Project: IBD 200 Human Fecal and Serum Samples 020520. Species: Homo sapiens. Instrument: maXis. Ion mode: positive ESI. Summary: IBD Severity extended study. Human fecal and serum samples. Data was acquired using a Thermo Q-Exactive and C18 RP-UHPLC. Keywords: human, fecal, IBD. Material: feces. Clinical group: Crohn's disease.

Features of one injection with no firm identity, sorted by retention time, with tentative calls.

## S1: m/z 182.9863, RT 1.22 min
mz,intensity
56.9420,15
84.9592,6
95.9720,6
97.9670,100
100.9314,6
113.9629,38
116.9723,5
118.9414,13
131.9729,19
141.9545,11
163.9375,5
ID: Reads as inorganic or metal-containing ion.

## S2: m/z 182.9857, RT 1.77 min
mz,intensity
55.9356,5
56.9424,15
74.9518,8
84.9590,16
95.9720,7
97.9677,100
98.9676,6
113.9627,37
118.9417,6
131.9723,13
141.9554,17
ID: Reads as inorganic or metal-containing ion.

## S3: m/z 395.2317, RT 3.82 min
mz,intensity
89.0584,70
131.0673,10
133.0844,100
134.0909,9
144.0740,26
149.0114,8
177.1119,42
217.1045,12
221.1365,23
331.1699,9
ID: Likely magnesium adduct ion: MgC18H33N3O5+.

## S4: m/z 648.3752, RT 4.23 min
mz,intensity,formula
87.0453,2,C4H7O2+
89.0617,8,
102.0706,2,
133.0880,15,
146.0949,3,
155.1032,3,
166.0934,2,
177.1161,10,
188.1061,2,
199.1300,2,
221.1429,2,
645.3755,3,
645.8751,2,
648.3810,100,
ID: Ion formula probably C28H58NO15+. The call may need more than this one scan.

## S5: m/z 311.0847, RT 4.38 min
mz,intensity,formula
92.0484,56,C6H6N+
108.0427,77,
109.0469,7,
127.0480,7,
141.0506,16,
154.0601,20,C6H8N3O2+
155.0674,9,
156.0093,27,
156.0750,100,C6H10N3O2+
157.0762,10,
173.0573,18,C6H9N2O4+
218.0212,7,
245.1006,11,C12H13N4O2+ (loss of H2O2S)
311.0815,6,precursor
ID: [M+H]+ of C12H14N4O4S, probably Sulfadimethoxine, COc1cc(NS(=O)(=O)c2ccc(N)cc2)nc(OC)n1. Class: Benzene and substituted derivatives.
Candidates for C12H14N4O4S [M+H]+, with the chance of each: Sulfadimethoxine, COc1cc(NS(=O)(=O)c2ccc(N)cc2)nc(OC)n1 (77%) | sulphamoprine, COc1cc(OC)nc(NS(=O)(=O)c2ccc(N)cc2)n1 (9%) | Sulfadoxine, COc1ncnc(NS(=O)(=O)c2ccc(N)cc2)c1OC (5%) | other (9%)

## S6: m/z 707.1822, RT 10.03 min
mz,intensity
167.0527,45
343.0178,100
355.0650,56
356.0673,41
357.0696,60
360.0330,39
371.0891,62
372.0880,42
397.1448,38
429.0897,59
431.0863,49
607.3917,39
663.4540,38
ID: Ion formula probably C30H36NaO18+. This ion alone may not settle the call.

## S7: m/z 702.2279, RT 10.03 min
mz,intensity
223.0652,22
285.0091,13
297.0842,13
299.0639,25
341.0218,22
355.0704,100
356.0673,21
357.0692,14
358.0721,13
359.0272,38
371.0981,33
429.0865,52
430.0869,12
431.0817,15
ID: Reads as siloxane background ion.

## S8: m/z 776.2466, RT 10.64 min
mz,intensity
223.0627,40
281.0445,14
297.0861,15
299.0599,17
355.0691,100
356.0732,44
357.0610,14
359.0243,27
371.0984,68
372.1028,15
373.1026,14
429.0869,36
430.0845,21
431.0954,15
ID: Reads as siloxane background ion.

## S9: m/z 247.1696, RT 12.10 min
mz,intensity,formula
66.0358,3,
83.0599,12,C4H7N2+
107.0579,12,
124.0857,100,
125.0888,9,
148.0854,21,C8H10N3+ (loss of C4H9N3)
165.1103,6,
ID: Ion formula probably C12H19N6+.

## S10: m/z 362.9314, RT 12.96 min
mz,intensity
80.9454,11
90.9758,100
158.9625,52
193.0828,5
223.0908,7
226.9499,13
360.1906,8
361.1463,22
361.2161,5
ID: Reads as inorganic or metal-containing ion.

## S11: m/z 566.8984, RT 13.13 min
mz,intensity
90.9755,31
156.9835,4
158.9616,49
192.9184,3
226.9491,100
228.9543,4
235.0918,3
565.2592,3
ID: Reads as inorganic or metal-containing ion.

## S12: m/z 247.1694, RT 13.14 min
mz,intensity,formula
66.0336,4,
83.0596,8,C4H7N2+
107.0592,10,C6H7N2+
124.0855,100,
125.0873,6,
148.0847,14,
149.0874,1,
165.1118,3,
ID: Ion formula probably C12H19N6+.

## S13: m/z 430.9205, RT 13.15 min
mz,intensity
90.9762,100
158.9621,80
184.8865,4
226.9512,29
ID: Likely salt cluster ion: C6H6O12Na7+.

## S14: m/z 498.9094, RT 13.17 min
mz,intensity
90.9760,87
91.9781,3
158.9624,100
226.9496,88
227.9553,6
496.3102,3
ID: Likely salt cluster ion: C7H3O10F6Na6+.

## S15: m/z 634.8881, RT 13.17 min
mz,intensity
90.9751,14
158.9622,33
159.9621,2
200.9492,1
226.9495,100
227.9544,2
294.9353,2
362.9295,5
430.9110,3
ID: Reads as inorganic or metal-containing ion.
